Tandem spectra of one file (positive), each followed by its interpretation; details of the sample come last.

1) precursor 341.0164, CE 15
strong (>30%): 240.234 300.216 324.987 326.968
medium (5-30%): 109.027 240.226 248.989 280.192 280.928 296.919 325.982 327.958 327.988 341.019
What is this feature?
Likely inorganic or metal-containing ion. This scan alone may not settle the call. Confidence 0.78. Retention time: 943 s.

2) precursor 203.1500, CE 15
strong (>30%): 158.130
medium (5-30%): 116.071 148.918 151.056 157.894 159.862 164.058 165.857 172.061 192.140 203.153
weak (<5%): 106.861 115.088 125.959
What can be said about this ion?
Losses from the precursor: CH3NO to 158.130. Small ions: 116.071 C5H10NO2+. No formula scored well. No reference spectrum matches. Retention time: 946 s.

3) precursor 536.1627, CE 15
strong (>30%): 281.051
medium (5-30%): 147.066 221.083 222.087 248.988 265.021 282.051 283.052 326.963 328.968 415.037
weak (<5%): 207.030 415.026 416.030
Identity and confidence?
Likely siloxane background ion. Confidence 0.95. Retention time: 981 s.

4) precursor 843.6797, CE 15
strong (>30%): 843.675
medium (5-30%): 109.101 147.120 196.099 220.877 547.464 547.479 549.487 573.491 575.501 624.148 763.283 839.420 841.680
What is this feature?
Small ions: 109.101 C8H13+. No formula scored well. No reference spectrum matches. Retention time: 952 s.

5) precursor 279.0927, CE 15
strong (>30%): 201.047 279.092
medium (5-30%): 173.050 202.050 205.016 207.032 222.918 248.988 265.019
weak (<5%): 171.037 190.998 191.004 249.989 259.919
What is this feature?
Losses from the precursor: C6H6 to 201.047. [M+H]+ of C18H15OP; best candidate, uncertain: Triphenylphosphine oxide, O=P(c1ccccc1)(c1ccccc1)c1ccccc1. Likely class: Benzene and substituted derivatives. This scan alone may not settle the call. Confidence 0.67. Retention time: 940 s.
Possible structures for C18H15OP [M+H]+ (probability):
- Triphenylphosphine oxide, O=P(c1ccccc1)(c1ccccc1)c1ccccc1, p=67%
- none of these, p=33%

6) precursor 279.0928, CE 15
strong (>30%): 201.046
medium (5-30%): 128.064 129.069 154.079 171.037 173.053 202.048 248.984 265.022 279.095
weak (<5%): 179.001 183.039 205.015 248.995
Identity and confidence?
Losses from the precursor: C6H6 to 201.046. [M+H]+ of C18H15OP; best candidate, uncertain: Triphenylphosphine oxide, O=P(c1ccccc1)(c1ccccc1)c1ccccc1. Likely class: Benzene and substituted derivatives. This scan alone may not settle the call. Confidence 0.57. Retention time: 973 s.
Possible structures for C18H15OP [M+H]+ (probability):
- Triphenylphosphine oxide, O=P(c1ccccc1)(c1ccccc1)c1ccccc1, p=57%
- none of these, p=43%

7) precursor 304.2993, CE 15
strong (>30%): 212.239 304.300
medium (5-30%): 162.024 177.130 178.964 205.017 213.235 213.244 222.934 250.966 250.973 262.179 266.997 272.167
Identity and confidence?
Tentative composition C21H38N+. Retention time: 934 s.

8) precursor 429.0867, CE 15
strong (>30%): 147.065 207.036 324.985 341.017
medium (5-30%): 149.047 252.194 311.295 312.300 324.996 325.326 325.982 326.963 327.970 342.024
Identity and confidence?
No formula scored well. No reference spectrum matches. Retention time: 944 s.

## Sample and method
MS platform: Waters SYNAPT G2-S
